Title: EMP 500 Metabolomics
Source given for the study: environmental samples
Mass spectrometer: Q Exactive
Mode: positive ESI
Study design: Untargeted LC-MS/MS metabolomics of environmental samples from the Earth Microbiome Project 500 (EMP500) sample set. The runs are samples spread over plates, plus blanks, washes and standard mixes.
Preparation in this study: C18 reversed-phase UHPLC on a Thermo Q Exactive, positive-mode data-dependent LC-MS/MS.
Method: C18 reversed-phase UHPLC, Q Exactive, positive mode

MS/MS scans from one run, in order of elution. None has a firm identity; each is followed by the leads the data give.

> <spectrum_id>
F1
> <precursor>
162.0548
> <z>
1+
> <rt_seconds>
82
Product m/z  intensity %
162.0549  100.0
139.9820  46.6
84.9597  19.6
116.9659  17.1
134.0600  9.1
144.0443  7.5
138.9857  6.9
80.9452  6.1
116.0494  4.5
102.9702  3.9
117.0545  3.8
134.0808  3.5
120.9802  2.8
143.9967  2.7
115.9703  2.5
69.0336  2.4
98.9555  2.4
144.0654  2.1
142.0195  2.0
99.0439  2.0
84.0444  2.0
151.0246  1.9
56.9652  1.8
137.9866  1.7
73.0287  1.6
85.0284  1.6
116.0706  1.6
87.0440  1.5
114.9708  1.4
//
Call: Likely magnesium adduct ion: MgC3H12N3OS+. Confidence 0.56.

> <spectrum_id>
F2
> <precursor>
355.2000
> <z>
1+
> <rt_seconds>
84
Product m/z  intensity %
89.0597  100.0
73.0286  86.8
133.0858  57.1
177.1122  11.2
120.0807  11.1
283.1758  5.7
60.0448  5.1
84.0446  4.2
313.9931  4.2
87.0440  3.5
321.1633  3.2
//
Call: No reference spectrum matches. No formula scored well. Fragments with one fitting formula: 120.0807 C8H10N+, 89.0597 C4H9O2+, 73.0286 C3H5O2+, 60.0448 C2H6NO+.

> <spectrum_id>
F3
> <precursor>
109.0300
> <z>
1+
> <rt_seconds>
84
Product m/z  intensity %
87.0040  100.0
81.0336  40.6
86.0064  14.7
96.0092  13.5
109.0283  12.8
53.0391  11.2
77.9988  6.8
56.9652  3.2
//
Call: Likely formula C6H4O2 ([M+H]+, ion C6H5O2+). Some main peaks are unassigned, so the spectrum may be mixed.

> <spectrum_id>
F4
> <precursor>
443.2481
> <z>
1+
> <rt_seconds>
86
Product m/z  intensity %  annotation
73.0286  100.0  C3H5O2+
89.0596  77.1  C4H9O2+
133.0857  43.6  C6H13O3+
70.0654  9.4
72.0809  5.4
387.9647  5.3
86.0966  5.3
178.8201  4.9
431.3046  4.5
87.0444  4.5  C4H7O2+
323.1038  4.0
91.9253  3.7
51.0273  3.4
//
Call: Likely formula C19H38O11 ([M+H]+, ion C19H39O11+). Confidence 0.75.
Ranked candidates for C19H38O11 [M+H]+: O=COCCOCCOCCOCCOCCOCCOCCOCCOCCO (in silico): 0.17 | O=C(O)CCOCCOCCOCCOCCOCCOCCOCCOCCO: 0.05 | not listed: 0.78

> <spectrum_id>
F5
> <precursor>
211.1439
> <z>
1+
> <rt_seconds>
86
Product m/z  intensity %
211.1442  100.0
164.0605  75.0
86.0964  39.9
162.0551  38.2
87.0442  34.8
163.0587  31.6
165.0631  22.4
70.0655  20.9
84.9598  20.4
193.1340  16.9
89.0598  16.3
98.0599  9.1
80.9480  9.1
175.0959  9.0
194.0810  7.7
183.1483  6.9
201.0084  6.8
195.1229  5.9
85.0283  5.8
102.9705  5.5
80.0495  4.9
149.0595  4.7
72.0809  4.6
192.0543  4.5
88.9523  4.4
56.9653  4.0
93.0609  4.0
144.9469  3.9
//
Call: Likely formula C11H18N2O2 ([M+H]+, ion C11H19N2O2+).

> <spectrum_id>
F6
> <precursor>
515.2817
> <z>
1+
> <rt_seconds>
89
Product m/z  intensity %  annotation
187.1076  100.0  C8H15N2O3+
216.0980  86.9  C8H14N3O4+
70.0654  40.1  C4H8N+
105.0658  34.7  C3H9N2O2+
181.0607  19.9  C8H9N2O3+
60.0447  19.2  C2H6NO+
329.1820  15.3  C14H25N4O5+
300.1913  9.0  C14H26N3O4+
86.0965  7.7  C5H12N+
199.0715  6.5  C8H11N2O4+
73.0287  3.2
//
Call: Likely formula C22H38N6O8 ([M+H]+, ion C22H39N6O8+). Likely class: Polypeptides. This scan alone may not settle the call. Confidence 0.87.

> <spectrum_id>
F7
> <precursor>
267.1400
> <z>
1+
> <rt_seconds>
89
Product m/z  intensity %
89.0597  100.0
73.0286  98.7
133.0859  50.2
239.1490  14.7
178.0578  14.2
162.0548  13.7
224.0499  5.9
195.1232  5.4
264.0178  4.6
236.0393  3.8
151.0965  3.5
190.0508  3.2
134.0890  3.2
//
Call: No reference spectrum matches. No formula scored well. Fragments with one fitting formula: 89.0597 C4H9O2+, 73.0286 C3H5O2+.

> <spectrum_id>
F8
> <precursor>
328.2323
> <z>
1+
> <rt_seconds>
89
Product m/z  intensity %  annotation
89.0597  100.0  C4H9O2+
283.1745  87.8  C12H27O7+
133.0858  74.1  C6H13O3+
282.0278  25.4
177.1120  24.6  C8H17O4+
264.0175  21.7
73.0287  8.1  C3H5O2+
103.0389  6.6  C4H7O3+
284.1778  5.4
328.2332  5.4  precursor
195.1228  4.7  C8H19O5+
239.1480  3.6
238.0390  3.5
87.0439  3.1
//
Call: [M+NH4]+ of C14H30O7; best candidate, uncertain: CCOCCOCCOCCOCCOCCOCCO. Likely class: Organooxygen compounds. Confidence 0.61.
Ranked candidates for C14H30O7 [M+NH4]+: CCOCCOCCOCCOCCOCCOCCO: 0.61 | not listed: 0.39
